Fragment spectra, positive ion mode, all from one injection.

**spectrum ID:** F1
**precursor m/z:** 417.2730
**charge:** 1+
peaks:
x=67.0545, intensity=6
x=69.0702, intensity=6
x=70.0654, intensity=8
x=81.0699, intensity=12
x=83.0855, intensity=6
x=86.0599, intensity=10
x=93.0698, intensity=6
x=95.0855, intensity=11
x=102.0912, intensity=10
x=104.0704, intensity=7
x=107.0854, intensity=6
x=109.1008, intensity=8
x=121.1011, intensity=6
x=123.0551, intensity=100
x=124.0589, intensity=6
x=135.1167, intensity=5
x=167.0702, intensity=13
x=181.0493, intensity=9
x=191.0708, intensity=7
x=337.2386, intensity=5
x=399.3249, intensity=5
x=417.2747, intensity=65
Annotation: Tentative composition C22H38N2NaO4+. This ion alone may not settle the call. Confidence 0.63. Retention time: 3.6 min.
Peak formulas, by exact mass: 417.2747: precursor; 337.2386: C20H33O4+ (loss of C2H5N2Na); 191.0708: C11H11O3+; 181.0493: C9H9O4+; 167.0702: C9H11O3+; 135.1167: C10H15+; 123.0551: C6H7N2O+; 121.1011: C9H13+; 109.1008: C8H13+; 107.0854: C8H11+; 104.0704: C4H10NO2+; 102.0912: C5H12NO+; 95.0855: C7H11+; 93.0698: C7H9+; 86.0599: C4H8NO+; 83.0855: C6H11+; 81.0699: C6H9+; 70.0654: C4H8N+; 69.0702: C5H9+; 67.0545: C5H7+

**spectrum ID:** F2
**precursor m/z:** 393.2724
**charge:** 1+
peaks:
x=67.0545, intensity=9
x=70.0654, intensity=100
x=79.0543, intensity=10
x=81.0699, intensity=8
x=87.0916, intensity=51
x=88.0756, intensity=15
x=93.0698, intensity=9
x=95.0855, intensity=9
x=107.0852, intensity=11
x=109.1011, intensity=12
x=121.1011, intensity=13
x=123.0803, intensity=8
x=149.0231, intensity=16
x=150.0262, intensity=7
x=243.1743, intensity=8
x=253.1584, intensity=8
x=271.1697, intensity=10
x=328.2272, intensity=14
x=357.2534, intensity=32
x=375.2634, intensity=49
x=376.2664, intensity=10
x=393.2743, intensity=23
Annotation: C22H37N2O4+; most likely C22H36N2O4 as [M+H]+. No structure assigned. Confidence 0.83. Retention time: 3.6 min.
Peak formulas, by exact mass: 393.2743: precursor; 375.2634: C22H35N2O3+ (loss of H2O); 357.2534: C22H33N2O2+ (loss of 2 H2O); 328.2272: C21H30NO2+ (loss of CH7NO2); 243.1743: C17H23O+; 149.0231: C8H5O3+; 123.0803: C8H11O+; 121.1011: C9H13+; 109.1011: C8H13+; 107.0852: C8H11+; 95.0855: C7H11+; 93.0698: C7H9+; 88.0756: C4H10NO+; 87.0916: C4H11N2+; 81.0699: C6H9+; 79.0543: C6H7+; 70.0654: C4H8N+; 67.0545: C5H7+

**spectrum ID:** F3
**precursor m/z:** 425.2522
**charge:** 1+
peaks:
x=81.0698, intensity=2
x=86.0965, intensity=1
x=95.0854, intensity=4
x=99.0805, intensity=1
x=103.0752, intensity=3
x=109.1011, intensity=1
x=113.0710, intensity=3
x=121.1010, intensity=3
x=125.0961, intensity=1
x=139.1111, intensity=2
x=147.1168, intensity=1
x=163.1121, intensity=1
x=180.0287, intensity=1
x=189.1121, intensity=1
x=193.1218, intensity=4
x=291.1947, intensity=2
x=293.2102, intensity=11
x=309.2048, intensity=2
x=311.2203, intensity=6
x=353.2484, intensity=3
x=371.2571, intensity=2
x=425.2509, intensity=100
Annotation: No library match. No confident formula. Mass differences fit C5H8O4 to 293.2102. Small ions: 147.1168 C11H15+, 121.1010 C9H13+, 113.0710 C5H9N2O+, 109.1011 C8H13+, 95.0854 C7H11+, 86.0965 C5H12N+, 81.0698 C6H9+. Retention time: 3.5 min.

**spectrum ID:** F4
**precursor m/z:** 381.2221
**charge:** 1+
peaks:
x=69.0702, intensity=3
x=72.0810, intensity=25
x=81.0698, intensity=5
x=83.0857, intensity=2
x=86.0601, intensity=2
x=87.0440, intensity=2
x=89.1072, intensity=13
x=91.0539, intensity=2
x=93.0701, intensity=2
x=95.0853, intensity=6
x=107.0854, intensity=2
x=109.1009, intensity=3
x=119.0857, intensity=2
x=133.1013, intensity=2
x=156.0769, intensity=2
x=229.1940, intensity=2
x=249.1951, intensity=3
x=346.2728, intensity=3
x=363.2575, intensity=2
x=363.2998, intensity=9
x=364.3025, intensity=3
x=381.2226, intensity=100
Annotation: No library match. No confident formula. Small ions: 133.1013 C10H13+, 119.0857 C9H11+, 109.1009 C8H13+, 107.0854 C8H11+, 95.0853 C7H11+, 93.0701 C7H9+, 91.0539 C7H7+, 89.1072 C4H13N2+, 87.0440 C4H7O2+, 86.0601 C4H8NO+, 83.0857 C6H11+, 81.0698 C6H9+, 72.0810 C4H10N+, 69.0702 C5H9+. Retention time: 3.5 min.

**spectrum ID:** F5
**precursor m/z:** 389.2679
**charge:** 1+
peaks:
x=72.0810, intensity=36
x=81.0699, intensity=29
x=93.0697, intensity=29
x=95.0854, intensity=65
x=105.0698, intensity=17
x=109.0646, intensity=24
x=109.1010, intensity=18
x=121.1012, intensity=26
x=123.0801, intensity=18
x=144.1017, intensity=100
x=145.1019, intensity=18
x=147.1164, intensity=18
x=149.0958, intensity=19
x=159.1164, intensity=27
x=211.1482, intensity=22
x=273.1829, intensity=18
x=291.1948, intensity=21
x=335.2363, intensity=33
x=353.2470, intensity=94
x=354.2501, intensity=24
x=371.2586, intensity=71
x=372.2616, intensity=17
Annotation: Ion formula C24H37O4+; adduct and structure open. Confidence 0.99. Retention time: 3.6 min.
Peak formulas, by exact mass: 371.2586: C24H35O3+ (loss of H2O); 353.2470: C24H33O2+ (loss of 2 H2O); 335.2363: C24H31O+ (loss of 3 H2O); 291.1948: C18H27O3+ (loss of C6H10O); 273.1829: C18H25O2+; 211.1482: C16H19+; 159.1164: C12H15+; 149.0958: C10H13O+; 147.1164: C11H15+; 145.1019: C11H13+; 123.0801: C8H11O+; 121.1012: C9H13+; 109.1010: C8H13+; 109.0646: C7H9O+; 105.0698: C8H9+; 95.0854: C7H11+; 93.0697: C7H9+; 81.0699: C6H9+
Chance of each structure for C24H36O4 [M+H]+: 3beta-Hydroxy-7-oxochol-5-en-24-oic Acid, CC(CCC(=O)O)C1CCC2C3C(=O)C=C4CC(O)CCC4(C)C3CCC12C: 0.06; 3,12-Diketocholanic acid, CC(CCC(=O)O)C1CCC2C3CCC4CC(=O)CCC4(C)C3CC(=O)C12C: 0.04; not listed: 0.90

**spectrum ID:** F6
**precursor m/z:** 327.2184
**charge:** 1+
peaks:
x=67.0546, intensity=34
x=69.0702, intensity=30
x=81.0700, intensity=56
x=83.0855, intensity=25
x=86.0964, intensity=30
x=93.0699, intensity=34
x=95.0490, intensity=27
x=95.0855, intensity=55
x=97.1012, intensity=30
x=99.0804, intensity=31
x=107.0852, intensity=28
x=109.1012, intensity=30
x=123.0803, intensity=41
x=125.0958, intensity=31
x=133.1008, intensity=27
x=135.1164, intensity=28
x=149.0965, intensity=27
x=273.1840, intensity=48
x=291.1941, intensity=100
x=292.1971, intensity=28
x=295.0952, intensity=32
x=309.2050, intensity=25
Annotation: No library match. No confident formula. Small ions: 149.0965 C10H13O+, 135.1164 C10H15+, 133.1008 C10H13+, 109.1012 C8H13+, 107.0852 C8H11+, 97.1012 C7H13+, 95.0855 C7H11+, 93.0699 C7H9+, 86.0964 C5H12N+, 83.0855 C6H11+, 81.0700 C6H9+, 69.0702 C5H9+, 67.0546 C5H7+. Possible markers: 86.0964 (leucine or isoleucine immonium). Retention time: 3.4 min.

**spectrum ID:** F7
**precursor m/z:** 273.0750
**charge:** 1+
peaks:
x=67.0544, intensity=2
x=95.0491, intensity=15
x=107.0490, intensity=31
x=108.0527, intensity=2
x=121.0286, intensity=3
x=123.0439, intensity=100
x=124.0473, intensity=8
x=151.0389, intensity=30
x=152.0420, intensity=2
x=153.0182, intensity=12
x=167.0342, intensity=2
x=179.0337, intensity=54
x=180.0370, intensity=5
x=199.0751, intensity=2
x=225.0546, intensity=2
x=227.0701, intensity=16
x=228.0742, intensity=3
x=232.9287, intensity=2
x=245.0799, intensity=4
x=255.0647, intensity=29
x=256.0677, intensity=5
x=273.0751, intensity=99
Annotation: [M+H]+ of C15H12O5; best candidate, uncertain: BIDD:ER0071, O=C1c2c(O)cc(O)cc2OCC1c1ccc(O)cc1. Confidence 0.53. Retention time: 3.4 min.
Peak formulas, by exact mass: 273.0751: precursor; 255.0647: C15H11O4+ (loss of H2O); 227.0701: C14H11O3+ (loss of CH2O2); 179.0337: C9H7O4+ (loss of C6H6O); 153.0182: C7H5O4+; 151.0389: C8H7O3+; 123.0439: C7H7O2+; 107.0490: C7H7O+; 95.0491: C6H7O+
Chance of each structure for C15H12O5 [M+H]+: BIDD:ER0071, O=C1c2c(O)cc(O)cc2OCC1c1ccc(O)cc1: 0.53; 6-Hydroxydihydrodaidzein, O=C1c2cc(O)c(O)cc2OCC1c1ccc(O)cc1: 0.18; 8-Hydroxydihydrodaidzein, O=C1c2ccc(O)c(O)c2OCC1c1ccc(O)cc1: 0.05; 7,8-dihydroxy-3-(4-hydroxyphenyl)-3,4-dihydrochromen-2-one, O=C1Oc2c(ccc(O)c2O)CC1c1ccc(O)cc1: 0.04; not listed: 0.20

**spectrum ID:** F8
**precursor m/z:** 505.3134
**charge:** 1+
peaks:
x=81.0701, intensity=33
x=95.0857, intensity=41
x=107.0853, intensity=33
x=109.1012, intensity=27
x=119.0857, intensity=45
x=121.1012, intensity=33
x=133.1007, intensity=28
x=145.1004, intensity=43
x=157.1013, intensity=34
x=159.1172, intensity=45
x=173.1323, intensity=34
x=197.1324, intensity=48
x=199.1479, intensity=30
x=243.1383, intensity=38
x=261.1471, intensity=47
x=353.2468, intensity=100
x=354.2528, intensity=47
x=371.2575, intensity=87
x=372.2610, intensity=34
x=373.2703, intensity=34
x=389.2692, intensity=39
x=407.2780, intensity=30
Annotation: C29H45O7+; most likely C29H44O7 as [M+H]+. No structure assigned. A better scan would help confirm this. Confidence 0.88. Retention time: 3.5 min.
Peak formulas, by exact mass: 407.2780: C24H39O5+ (loss of C5H6O2); 389.2692: C24H37O4+; 371.2575: C24H35O3+; 353.2468: C24H33O2+; 261.1471: C16H21O3+; 243.1383: C16H19O2+; 199.1479: C15H19+; 197.1324: C15H17+; 173.1323: C13H17+; 159.1172: C12H15+; 157.1013: C12H13+; 145.1004: C11H13+; 133.1007: C10H13+; 121.1012: C9H13+; 119.0857: C9H11+; 109.1012: C8H13+; 107.0853: C8H11+; 95.0857: C7H11+; 81.0701: C6H9+

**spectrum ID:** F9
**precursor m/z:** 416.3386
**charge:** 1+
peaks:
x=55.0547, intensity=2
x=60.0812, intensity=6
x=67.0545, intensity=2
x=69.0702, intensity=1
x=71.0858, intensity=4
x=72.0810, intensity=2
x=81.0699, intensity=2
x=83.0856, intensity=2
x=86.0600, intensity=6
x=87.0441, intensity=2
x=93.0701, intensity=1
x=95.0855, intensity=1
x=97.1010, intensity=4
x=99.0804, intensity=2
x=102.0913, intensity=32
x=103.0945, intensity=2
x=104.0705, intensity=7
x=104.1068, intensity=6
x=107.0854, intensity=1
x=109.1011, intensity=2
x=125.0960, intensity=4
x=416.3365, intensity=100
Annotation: Tentative composition C23H46NO5+. A better scan would help confirm this. Confidence 0.80. Retention time: 3.4 min.
Peak formulas, by exact mass: 416.3365: precursor; 125.0960: C8H13O+; 109.1011: C8H13+; 107.0854: C8H11+; 104.1068: C5H14NO+; 104.0705: C4H10NO2+; 102.0913: C5H12NO+; 99.0804: C6H11O+; 97.1010: C7H13+; 95.0855: C7H11+; 93.0701: C7H9+; 87.0441: C4H7O2+; 86.0600: C4H8NO+; 83.0856: C6H11+; 81.0699: C6H9+; 72.0810: C4H10N+; 71.0858: C5H11+; 69.0702: C5H9+; 67.0545: C5H7+; 60.0812: C3H10N+; 55.0547: C4H7+

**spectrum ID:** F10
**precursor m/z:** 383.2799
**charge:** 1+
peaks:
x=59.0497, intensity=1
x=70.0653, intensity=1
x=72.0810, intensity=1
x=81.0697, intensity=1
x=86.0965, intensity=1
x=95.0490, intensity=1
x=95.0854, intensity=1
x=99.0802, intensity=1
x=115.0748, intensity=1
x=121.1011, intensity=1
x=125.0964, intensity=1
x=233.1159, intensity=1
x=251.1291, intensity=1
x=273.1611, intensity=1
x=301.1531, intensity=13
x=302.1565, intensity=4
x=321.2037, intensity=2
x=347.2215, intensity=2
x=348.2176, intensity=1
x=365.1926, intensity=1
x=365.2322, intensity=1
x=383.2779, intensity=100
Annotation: Tentative composition C22H39O5+. A better scan would help confirm this. Retention time: 3.4 min.

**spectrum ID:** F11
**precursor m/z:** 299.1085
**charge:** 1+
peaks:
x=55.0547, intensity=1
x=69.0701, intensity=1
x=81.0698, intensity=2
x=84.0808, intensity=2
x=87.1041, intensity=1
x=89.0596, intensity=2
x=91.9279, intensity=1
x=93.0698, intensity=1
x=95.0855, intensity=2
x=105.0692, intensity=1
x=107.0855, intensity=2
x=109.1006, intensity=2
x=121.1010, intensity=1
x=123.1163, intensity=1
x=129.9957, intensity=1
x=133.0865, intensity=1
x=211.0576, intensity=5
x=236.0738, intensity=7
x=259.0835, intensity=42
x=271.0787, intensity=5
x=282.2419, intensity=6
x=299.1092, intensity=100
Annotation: Ion formula C12H20NaO7+; adduct and structure open. A better scan would help confirm this. Retention time: 3.5 min.

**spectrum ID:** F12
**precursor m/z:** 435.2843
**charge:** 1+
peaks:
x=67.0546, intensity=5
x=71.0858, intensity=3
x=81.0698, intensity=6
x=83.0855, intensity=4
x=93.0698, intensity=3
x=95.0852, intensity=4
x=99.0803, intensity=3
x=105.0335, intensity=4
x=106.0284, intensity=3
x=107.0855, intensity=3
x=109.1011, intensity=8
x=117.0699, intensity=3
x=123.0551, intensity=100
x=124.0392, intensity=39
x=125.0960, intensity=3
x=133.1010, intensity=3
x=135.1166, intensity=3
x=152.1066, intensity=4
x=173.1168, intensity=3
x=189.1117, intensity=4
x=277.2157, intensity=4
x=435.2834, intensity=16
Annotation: Tentative composition C24H39N2O5+. A better scan would help confirm this. Confidence 0.71. Retention time: 3.4 min.
Peak formulas, by exact mass: 435.2834: precursor; 152.1066: C9H14NO+; 124.0392: C6H6NO2+; 123.0551: C6H7N2O+; 109.1011: C8H13+; 105.0335: C7H5O+; 81.0698: C6H9+; 67.0546: C5H7+

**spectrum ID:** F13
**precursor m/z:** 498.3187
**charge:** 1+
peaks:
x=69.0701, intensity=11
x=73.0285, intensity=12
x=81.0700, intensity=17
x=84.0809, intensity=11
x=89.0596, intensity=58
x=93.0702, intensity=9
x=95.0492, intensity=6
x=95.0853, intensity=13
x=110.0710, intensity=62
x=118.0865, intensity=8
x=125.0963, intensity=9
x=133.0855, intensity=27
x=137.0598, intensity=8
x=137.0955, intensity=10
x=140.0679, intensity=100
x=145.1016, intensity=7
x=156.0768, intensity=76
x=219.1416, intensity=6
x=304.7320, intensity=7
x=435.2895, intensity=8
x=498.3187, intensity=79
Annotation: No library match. No confident formula. Small ions: 145.1016 C11H13+, 118.0865 C5H12NO2+, 95.0853 C7H11+, 93.0702 C7H9+, 89.0596 C4H9O2+, 84.0809 C5H10N+, 81.0700 C6H9+, 73.0285 C3H5O2+, 69.0701 C5H9+. Possible markers: 89.0596 (polyethylene glycol unit). Retention time: 3.5 min.

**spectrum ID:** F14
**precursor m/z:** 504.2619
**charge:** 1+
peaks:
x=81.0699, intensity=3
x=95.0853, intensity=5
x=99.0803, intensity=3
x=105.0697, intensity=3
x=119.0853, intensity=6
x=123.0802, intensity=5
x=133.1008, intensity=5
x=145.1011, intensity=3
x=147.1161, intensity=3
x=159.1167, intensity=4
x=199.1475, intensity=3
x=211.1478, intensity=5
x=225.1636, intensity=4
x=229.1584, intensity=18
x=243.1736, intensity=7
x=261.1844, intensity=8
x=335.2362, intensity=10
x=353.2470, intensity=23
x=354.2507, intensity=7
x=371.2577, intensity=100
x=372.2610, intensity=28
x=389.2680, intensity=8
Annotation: Ion formula C24H42NO8S+; adduct and structure open. Some main peaks are unassigned, so the spectrum may be mixed. Retention time: 3.5 min.

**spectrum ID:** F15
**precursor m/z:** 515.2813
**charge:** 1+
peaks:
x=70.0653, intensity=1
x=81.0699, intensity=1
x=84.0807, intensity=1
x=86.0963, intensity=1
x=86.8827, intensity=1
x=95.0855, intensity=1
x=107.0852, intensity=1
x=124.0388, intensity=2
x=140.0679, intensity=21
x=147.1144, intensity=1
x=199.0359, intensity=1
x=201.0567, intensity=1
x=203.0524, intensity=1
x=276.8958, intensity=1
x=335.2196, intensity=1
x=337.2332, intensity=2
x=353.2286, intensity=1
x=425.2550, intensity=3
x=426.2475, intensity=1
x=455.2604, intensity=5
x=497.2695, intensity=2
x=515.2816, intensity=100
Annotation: Ion formula C24H44NaO10+; adduct and structure open. This ion alone may not settle the call. Retention time: 3.5 min.

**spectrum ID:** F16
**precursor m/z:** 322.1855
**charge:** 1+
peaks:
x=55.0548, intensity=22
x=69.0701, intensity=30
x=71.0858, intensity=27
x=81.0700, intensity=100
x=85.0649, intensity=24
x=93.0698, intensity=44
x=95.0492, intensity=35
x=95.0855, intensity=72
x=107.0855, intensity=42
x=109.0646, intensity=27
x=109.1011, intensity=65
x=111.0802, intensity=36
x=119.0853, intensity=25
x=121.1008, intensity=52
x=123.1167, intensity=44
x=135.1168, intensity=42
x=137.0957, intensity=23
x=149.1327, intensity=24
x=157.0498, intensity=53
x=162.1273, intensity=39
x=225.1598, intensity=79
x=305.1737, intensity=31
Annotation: Tentative composition C14H28NO7+. Confidence 0.54. Retention time: 3.5 min.
Peak formulas, by exact mass: 162.1273: C11H16N+; 157.0498: C7H9O4+; 149.1327: C11H17+; 137.0957: C9H13O+; 135.1168: C10H15+; 123.1167: C9H15+; 121.1008: C9H13+; 119.0853: C9H11+; 111.0802: C7H11O+; 109.1011: C8H13+; 109.0646: C7H9O+; 107.0855: C8H11+; 95.0855: C7H11+; 95.0492: C6H7O+; 93.0698: C7H9+; 85.0649: C5H9O+; 81.0700: C6H9+; 71.0858: C5H11+; 69.0701: C5H9+; 55.0548: C4H7+

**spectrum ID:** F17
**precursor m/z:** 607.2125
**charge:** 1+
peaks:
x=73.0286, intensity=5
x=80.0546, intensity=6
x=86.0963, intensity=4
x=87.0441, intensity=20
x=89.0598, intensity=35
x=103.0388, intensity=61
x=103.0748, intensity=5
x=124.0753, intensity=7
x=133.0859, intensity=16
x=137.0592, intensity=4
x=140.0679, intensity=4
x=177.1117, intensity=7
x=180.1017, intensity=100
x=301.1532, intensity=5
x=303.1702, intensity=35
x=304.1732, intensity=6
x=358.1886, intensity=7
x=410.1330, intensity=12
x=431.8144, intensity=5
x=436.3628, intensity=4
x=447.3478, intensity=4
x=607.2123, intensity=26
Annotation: Tentative composition C31H36NaO11+. A better scan would help confirm this. Confidence 0.76. Retention time: 3.5 min.
Peak formulas, by exact mass: 607.2123: precursor; 303.1702: C20H24NaO+; 177.1117: C8H17O4+; 133.0859: C6H13O3+; 103.0748: C5H11O2+; 103.0388: C4H7O3+; 89.0598: C4H9O2+; 87.0441: C4H7O2+; 73.0286: C3H5O2+
Chance of each structure for C31H36O11 [M+Na]+: COc1cc(C(O)C(CO)Oc2c(OC)cc(C3OC(c4ccc(O)c(OC)c4)C4COCC34)cc2OC)ccc1O: 0.10; Hedyotol C, COc1cc(C(O)C(CO)Oc2c(OC)cc(C3OCC4C(c5ccc(O)c(OC)c5)OCC34)cc2OC)ccc1O: 0.09; Ficusesquilignan A, COc1cc(C(O)C(CO)Oc2ccc(C3OCC4C(c5cc(OC)c(O)c(OC)c5)OCC34)cc2OC)ccc1O: 0.08; COc1cc(C(O)C(OC)Oc2c(OC)cc(C3OCC4C(c5ccc(O)c(OC)c5)OCC34)cc2OC)ccc1O: 0.06; COc1ccc(C2OCC3C(c4cc(OC)c(OC(CO)C(O)c5ccc(O)c(OC)c5)c(OC)c4)OCC23)cc1O: 0.04; not listed: 0.63

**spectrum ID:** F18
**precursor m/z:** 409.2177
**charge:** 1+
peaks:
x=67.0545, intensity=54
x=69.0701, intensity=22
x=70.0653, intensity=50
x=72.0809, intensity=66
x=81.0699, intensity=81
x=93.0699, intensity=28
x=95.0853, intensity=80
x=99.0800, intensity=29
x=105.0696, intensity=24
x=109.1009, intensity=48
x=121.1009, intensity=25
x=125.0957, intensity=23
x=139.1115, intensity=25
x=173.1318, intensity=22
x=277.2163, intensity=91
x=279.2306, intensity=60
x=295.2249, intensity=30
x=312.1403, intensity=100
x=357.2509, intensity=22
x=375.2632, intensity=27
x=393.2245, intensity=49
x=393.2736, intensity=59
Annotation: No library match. No confident formula. Small ions: 121.1009 C9H13+, 109.1009 C8H13+, 105.0696 C8H9+, 95.0853 C7H11+, 93.0699 C7H9+, 81.0699 C6H9+, 72.0809 C4H10N+, 70.0653 C4H8N+, 69.0701 C5H9+, 67.0545 C5H7+. Possible markers: 70.0653 (proline immonium). Retention time: 3.5 min.

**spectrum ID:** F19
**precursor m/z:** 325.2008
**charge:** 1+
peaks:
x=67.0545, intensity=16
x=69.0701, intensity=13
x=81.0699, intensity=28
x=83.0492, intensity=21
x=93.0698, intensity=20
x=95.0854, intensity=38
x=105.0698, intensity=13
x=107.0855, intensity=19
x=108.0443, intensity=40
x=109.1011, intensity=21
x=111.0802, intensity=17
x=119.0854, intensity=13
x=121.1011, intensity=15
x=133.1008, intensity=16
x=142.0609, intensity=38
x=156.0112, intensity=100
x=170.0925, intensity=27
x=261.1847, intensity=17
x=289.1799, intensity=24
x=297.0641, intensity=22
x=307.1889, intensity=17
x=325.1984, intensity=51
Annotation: Tentative composition C18H29O5+. A better scan would help confirm this. Confidence 0.71. Retention time: 3.5 min.
Peak formulas, by exact mass: 325.1984: precursor; 307.1889: C18H27O4+ (loss of H2O); 289.1799: C18H25O3+ (loss of 2 H2O); 261.1847: C17H25O2+ (loss of CH2O2 + H2O); 133.1008: C10H13+; 121.1011: C9H13+; 119.0854: C9H11+; 111.0802: C7H11O+; 109.1011: C8H13+; 107.0855: C8H11+; 105.0698: C8H9+; 95.0854: C7H11+; 93.0698: C7H9+; 83.0492: C5H7O+; 81.0699: C6H9+; 69.0701: C5H9+; 67.0545: C5H7+

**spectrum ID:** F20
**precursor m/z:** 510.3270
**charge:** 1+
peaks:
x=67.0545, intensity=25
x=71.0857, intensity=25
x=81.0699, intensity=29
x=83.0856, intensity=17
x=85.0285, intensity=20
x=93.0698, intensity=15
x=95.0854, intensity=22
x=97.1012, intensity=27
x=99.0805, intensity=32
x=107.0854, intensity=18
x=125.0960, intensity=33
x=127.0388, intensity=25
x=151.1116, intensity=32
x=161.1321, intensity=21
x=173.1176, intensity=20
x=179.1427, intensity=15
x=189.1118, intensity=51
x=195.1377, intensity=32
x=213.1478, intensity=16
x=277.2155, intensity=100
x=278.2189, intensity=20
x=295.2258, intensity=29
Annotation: C24H48NO10+; most likely C24H44O10 as [M+NH4]+. No structure assigned. Confidence 0.88. Retention time: 3.5 min.
Peak formulas, by exact mass: 277.2155: C18H29O2+; 213.1478: C12H21O3+; 195.1377: C12H19O2+; 189.1118: C9H17O4+; 179.1427: C12H19O+; 173.1176: C9H17O3+; 161.1321: C12H17+; 151.1116: C10H15O+; 127.0388: C6H7O3+; 125.0960: C8H13O+; 107.0854: C8H11+; 99.0805: C6H11O+; 97.1012: C7H13+; 95.0854: C7H11+; 93.0698: C7H9+; 85.0285: C4H5O2+; 83.0856: C6H11+; 81.0699: C6H9+; 71.0857: C5H11+; 67.0545: C5H7+

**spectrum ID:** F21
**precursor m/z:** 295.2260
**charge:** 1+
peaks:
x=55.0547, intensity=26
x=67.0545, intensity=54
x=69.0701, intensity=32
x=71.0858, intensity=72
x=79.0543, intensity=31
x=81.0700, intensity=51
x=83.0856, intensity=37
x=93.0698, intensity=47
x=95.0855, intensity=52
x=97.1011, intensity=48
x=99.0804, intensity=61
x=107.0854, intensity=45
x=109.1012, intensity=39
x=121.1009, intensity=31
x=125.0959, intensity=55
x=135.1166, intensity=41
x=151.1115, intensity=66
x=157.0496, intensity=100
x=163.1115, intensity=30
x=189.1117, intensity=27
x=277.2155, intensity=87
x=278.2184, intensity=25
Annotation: Ion formula C18H31O3+; adduct and structure open. Confidence 1.00. Retention time: 3.5 min.
Peak formulas, by exact mass: 277.2155: C18H29O2+ (loss of H2O); 163.1115: C11H15O+; 151.1115: C10H15O+; 135.1166: C10H15+; 125.0959: C8H13O+; 121.1009: C9H13+; 109.1012: C8H13+; 107.0854: C8H11+; 99.0804: C6H11O+; 97.1011: C7H13+; 95.0855: C7H11+; 93.0698: C7H9+; 83.0856: C6H11+; 81.0700: C6H9+; 79.0543: C6H7+; 71.0858: C5H11+; 69.0701: C5H9+; 67.0545: C5H7+; 55.0547: C4H7+

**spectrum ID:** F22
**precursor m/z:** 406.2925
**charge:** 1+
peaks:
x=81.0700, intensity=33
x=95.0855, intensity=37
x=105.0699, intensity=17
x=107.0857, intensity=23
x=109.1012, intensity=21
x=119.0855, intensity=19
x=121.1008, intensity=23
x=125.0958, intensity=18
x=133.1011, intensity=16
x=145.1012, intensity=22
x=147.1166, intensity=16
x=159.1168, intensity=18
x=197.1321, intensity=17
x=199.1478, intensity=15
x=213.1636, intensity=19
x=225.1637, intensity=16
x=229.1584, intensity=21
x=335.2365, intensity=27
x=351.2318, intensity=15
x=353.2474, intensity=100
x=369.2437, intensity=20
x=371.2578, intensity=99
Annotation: C24H40NO4+; most likely C24H36O4 as [M+NH4]+. No structure assigned. Confidence 0.81. Retention time: 3.6 min.
Peak formulas, by exact mass: 371.2578: C24H35O3+ (loss of H2O + NH3); 353.2474: C24H33O2+ (loss of 2 H2O + NH3); 335.2365: C24H31O+ (loss of H9NO3); 229.1584: C16H21O+; 213.1636: C16H21+; 199.1478: C15H19+; 197.1321: C15H17+; 159.1168: C12H15+; 147.1166: C11H15+; 145.1012: C11H13+; 133.1011: C10H13+; 125.0958: C8H13O+; 121.1008: C9H13+; 119.0855: C9H11+; 109.1012: C8H13+; 107.0857: C8H11+; 105.0699: C8H9+; 95.0855: C7H11+; 81.0700: C6H9+
Chance of each structure for C24H36O4 [M+NH4]+: 3,12-Diketocholanic acid, CC(CCC(=O)O)C1CCC2C3CCC4CC(=O)CCC4(C)C3CC(=O)C12C: 0.30; 3,7-Diketocholanic acid, CC(CCC(=O)O)C1CCC2C3C(=O)CC4CC(=O)CCC4(C)C3CCC12C: 0.08; not listed: 0.62

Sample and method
Organism: Mus musculus
Acquired on: Q Exactive
Preparation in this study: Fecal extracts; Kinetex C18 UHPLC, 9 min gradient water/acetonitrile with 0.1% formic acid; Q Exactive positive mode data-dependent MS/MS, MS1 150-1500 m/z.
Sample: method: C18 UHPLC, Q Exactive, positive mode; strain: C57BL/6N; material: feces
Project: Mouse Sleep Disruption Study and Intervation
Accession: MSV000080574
